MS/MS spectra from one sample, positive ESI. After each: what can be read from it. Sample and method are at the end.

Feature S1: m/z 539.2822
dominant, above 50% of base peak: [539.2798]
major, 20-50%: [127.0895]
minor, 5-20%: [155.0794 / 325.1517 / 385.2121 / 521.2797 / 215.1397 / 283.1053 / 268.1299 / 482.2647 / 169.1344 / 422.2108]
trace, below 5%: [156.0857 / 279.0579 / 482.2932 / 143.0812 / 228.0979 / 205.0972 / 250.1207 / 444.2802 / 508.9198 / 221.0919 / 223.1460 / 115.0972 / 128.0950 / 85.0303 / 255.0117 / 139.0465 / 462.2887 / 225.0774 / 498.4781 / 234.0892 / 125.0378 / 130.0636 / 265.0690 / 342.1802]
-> Ion C24H39N6O8+, likely [M+H]+ of C24H38N6O8; structure open. Class: Polypeptides. A better scan would help confirm this. (p = 0.92). tR 1.4 min.
Candidates for C24H38N6O8 [M+H]+, with the chance of each: CC(C)C(NC(=O)C1CCCN1C(=O)CNC(=O)C1CC(O)CN1C(=O)C1CCCN1C(=O)CN)C(=O)O (in silico) 0.18 | something else 0.82

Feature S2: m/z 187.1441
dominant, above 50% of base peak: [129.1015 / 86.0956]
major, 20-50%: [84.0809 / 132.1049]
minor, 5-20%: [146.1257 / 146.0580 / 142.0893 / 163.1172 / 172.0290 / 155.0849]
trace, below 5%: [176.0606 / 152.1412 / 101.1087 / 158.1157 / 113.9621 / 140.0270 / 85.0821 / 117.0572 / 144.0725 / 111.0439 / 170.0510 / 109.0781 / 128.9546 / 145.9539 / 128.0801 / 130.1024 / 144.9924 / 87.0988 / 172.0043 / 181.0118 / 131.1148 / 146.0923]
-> Ion C9H19N2O2+, likely [M+H]+ of C9H18N2O2; structure open. A better scan would help confirm this. (p = 0.71). tR 1.3 min.

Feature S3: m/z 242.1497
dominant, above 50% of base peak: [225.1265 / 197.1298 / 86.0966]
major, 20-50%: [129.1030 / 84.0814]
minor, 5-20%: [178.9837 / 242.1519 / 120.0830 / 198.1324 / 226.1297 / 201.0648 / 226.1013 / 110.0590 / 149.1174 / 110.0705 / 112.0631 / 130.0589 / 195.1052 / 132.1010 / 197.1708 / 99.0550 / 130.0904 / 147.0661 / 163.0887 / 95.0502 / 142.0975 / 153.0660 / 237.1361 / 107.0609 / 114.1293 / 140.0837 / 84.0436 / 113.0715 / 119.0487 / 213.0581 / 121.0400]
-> Tentative composition C11H20N3O3+. tR 1.1 min.

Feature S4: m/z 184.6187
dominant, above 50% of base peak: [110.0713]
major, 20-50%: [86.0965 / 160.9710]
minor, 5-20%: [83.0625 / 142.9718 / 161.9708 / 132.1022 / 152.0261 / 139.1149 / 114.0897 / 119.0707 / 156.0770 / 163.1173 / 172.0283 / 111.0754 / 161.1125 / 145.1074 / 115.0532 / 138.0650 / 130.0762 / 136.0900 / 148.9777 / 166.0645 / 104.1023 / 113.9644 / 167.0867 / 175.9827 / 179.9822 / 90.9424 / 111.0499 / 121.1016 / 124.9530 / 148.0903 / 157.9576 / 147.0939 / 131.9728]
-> No confident formula. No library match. tR 1.2 min.

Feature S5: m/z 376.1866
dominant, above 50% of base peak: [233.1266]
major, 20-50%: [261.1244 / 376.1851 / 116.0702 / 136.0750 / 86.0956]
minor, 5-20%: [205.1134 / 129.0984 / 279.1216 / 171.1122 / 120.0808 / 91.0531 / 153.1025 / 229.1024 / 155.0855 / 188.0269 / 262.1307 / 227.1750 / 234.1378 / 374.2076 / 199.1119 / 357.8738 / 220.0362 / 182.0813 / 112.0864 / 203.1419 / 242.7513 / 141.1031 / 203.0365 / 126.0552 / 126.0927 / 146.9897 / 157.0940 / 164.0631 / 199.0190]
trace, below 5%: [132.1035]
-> Tentatively Pro-Tyr-Pro, O=C(NC(Cc1ccc(O)cc1)C(=O)N1CCCC1C(=O)O)C1CCCN1 or a related isomer (C19H25N3O5, [M+H]+). A better scan would help confirm this. (p = 0.55). tR 1.1 min.
Candidates for C19H25N3O5 [M+H]+, with the chance of each: Pro-Tyr-Pro, O=C(NC(Cc1ccc(O)cc1)C(=O)N1CCCC1C(=O)O)C1CCCN1 0.55 | Tyr-Pro-Pro, NC(Cc1ccc(O)cc1)C(=O)N1CCCC1C(=O)N1CCCC1C(=O)O 0.03 | something else 0.42

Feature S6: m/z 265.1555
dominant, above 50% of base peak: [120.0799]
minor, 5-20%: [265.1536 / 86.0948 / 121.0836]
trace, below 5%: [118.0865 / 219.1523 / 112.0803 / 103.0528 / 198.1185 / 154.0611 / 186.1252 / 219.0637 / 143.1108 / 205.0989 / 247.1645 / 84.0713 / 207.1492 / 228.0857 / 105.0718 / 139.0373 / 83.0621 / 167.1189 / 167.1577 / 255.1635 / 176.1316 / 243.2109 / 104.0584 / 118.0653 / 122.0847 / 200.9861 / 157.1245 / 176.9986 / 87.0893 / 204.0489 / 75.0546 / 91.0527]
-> Ion C14H21N2O3+, likely [M+H]+ of C14H20N2O3; structure open. A better scan would help confirm this. (p = 0.85). tR 1.3 min.

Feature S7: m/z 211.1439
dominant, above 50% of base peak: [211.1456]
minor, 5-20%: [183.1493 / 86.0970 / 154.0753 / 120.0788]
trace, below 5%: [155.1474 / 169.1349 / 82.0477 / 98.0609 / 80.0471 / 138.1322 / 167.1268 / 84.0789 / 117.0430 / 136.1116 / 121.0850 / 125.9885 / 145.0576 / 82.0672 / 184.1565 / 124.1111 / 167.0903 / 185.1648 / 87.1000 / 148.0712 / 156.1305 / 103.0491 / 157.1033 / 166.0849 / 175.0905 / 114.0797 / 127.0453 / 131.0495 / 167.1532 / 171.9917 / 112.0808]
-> Mass differences fit CO to 183.1493, CO2 to 167.1532, C2H7N to 166.0849, C2H5NO2 to 136.1116. Low-mass fragments fit 136.1116 C9H14N+, 98.0609 C5H8NO+, 86.0970 C5H12N+. Often a marker: 86.0970 (leucine or isoleucine immonium); isomers are possible. No confident formula. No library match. tR 1.3 min.

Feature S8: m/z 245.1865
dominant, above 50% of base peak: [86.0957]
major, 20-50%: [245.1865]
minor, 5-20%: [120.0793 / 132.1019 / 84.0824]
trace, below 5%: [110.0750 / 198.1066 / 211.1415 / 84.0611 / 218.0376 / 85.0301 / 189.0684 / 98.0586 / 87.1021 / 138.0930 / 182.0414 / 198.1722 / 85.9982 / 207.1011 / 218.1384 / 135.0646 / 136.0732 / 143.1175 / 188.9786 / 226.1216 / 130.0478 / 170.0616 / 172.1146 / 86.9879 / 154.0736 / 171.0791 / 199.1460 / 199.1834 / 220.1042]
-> Ion C12H25N2O3+, likely [M+H]+ of C12H24N2O3; structure open. Class: Carboxylic acids and derivatives. A better scan would help confirm this. (p = 0.84). tR 1.4 min.
Candidates for C12H24N2O3 [M+H]+, with the chance of each: Leucylleucine, CC(C)CC(N)C(=O)NC(CC(C)C)C(=O)O 0.23 | H-Leu-Ile-OH, CCC(C)C(NC(=O)C(N)CC(C)C)C(=O)O 0.05 | something else 0.72

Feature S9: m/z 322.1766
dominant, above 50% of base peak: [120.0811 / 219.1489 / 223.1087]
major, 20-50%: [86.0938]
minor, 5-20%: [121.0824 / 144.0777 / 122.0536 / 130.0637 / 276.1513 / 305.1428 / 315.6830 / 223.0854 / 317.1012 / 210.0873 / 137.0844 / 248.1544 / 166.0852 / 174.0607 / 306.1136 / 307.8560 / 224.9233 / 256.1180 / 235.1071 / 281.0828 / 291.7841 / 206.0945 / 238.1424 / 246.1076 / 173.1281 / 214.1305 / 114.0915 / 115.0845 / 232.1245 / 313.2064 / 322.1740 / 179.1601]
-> Ion C16H24N3O4+, likely [M+H]+ of C16H23N3O4; structure open. (p = 0.82). tR 1.2 min.
Candidates for C16H23N3O4 [M+H]+, with the chance of each: Val-Phe-Gly, CC(C)C(N)C(=O)NC(Cc1ccccc1)C(=O)NCC(=O)O 0.14 | Phe-Val-Gly, CC(C)C(NC(=O)C(N)Cc1ccccc1)C(=O)NCC(=O)O 0.09 | CCCC(N)C(=O)NC(Cc1ccccc1)C(=O)NCC(=O)O (in silico) 0.03 | something else 0.74

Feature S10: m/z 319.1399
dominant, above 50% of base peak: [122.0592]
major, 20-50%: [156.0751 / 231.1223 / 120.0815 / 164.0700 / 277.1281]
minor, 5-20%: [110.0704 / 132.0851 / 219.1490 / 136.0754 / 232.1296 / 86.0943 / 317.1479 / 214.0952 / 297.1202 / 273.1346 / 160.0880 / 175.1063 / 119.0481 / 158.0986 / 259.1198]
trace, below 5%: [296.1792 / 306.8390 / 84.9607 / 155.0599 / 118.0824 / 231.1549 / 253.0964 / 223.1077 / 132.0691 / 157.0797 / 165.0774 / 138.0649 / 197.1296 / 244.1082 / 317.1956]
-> Mass differences fit C2H2O to 277.1281. Ion C15H19N4O4+, likely [M+H]+ of C15H18N4O4; structure open. Class: Carboxylic acids and derivatives. A better scan would help confirm this. (p = 0.85). tR 1.2 min.
Candidates for C15H18N4O4 [M+H]+, with the chance of each: CC(=O)c1cccn1CCC(=O)NC(Cc1cnc[nH]1)C(=O)O (in silico) 0.16 | something else 0.84

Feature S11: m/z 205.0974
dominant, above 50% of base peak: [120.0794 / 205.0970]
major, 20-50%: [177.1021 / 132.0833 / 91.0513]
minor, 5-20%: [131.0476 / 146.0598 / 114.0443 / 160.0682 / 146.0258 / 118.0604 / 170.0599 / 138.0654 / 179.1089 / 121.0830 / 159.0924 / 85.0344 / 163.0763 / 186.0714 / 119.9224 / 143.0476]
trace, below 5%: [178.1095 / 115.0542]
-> Mass differences fit CO to 177.1021. Ion formula C11H13N2O2+; adduct and structure open. A better scan would help confirm this. (p = 0.98). tR 1.4 min.
Candidates for C11H12N2O2 [M+H]+, with the chance of each: O=C1CNC(=O)C(Cc2ccccc2)N1 0.23 | something else 0.77

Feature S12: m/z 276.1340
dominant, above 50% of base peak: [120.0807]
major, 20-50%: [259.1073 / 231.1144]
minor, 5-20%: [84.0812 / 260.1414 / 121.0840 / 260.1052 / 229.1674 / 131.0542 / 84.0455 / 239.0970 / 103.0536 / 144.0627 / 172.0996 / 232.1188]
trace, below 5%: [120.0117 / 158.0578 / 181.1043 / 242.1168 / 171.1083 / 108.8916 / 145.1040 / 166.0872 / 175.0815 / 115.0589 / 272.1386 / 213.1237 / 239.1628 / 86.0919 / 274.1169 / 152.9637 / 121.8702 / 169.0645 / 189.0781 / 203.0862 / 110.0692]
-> Mass differences fit NH3 to 259.1073. Ion C14H18N3O3+, likely [M+H]+ of C14H17N3O3; structure open. A better scan would help confirm this. (p = 0.84). tR 1.2 min.

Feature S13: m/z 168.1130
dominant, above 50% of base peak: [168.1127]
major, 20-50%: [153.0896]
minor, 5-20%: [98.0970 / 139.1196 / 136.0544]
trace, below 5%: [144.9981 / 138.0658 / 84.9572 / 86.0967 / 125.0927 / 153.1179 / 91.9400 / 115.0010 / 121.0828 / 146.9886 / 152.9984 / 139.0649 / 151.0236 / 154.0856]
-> Ion formula C8H14N3O+; adduct and structure open. A better scan would help confirm this. tR 1.3 min.

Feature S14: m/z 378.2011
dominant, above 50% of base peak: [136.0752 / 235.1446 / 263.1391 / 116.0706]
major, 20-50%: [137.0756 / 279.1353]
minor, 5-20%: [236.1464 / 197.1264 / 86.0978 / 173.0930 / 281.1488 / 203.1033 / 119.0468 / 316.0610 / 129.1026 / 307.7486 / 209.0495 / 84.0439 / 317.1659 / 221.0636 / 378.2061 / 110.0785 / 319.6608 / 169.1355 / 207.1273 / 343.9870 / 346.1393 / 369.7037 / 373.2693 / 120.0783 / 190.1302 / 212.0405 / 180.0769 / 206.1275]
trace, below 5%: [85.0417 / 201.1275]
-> Tentatively Tyr-Val-Pro, CC(C)C(NC(=O)C(N)Cc1ccc(O)cc1)C(=O)N1CCCC1C(=O)O or a related isomer (C19H27N3O5, [M+H]+). Class: Carboxylic acids and derivatives. (p = 0.64). tR 1.4 min.
Candidates for C19H27N3O5 [M+H]+, with the chance of each: Tyr-Val-Pro, CC(C)C(NC(=O)C(N)Cc1ccc(O)cc1)C(=O)N1CCCC1C(=O)O 0.64 | Val-Tyr-Pro, CC(C)C(N)C(=O)NC(Cc1ccc(O)cc1)C(=O)N1CCCC1C(=O)O 0.06 | something else 0.30

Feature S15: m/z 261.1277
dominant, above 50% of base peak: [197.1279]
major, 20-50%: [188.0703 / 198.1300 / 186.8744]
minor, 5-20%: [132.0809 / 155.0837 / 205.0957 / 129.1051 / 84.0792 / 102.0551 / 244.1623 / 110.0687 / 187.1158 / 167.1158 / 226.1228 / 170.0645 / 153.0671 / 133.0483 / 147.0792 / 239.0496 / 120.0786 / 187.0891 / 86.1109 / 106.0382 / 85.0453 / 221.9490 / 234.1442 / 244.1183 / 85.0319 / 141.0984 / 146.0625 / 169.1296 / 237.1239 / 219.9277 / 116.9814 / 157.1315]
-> Tentative composition C11H21N2O3S+. A better scan would help confirm this. tR 1.3 min.

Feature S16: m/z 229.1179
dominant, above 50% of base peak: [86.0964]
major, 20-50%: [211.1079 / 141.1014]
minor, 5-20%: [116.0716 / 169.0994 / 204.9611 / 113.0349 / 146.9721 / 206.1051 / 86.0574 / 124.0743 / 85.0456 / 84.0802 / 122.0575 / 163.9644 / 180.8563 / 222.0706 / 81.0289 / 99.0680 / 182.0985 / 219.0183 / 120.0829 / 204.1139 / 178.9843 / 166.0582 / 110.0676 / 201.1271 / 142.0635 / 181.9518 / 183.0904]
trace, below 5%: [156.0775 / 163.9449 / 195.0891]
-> Mass differences fit H2O to 211.1079. Ion C10H17N2O4+, likely [M+H]+ of C10H16N2O4; structure open. Class: Carboxylic acids and derivatives. (p = 0.79). tR 1.2 min.
Candidates for C10H16N2O4 [M+H]+, with the chance of each: CC(C)CC1NC(=O)C(CC(=O)O)NC1=O 0.10 | CC(C)CC1NC(=O)CNC(=O)COC1=O (in silico) 0.05 | something else 0.85

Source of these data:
Source given for the study: Homo sapiens
Mass spectrometer: maXis
Material: culture supernatant
Strain: Bacteroides sp. 1 1 30
Method: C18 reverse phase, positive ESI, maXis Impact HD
Extract: SPE, 100% methanol elution
Setting: anaerobic
Medium: reinforced clostridial medium
Data set: HMP cultures full set
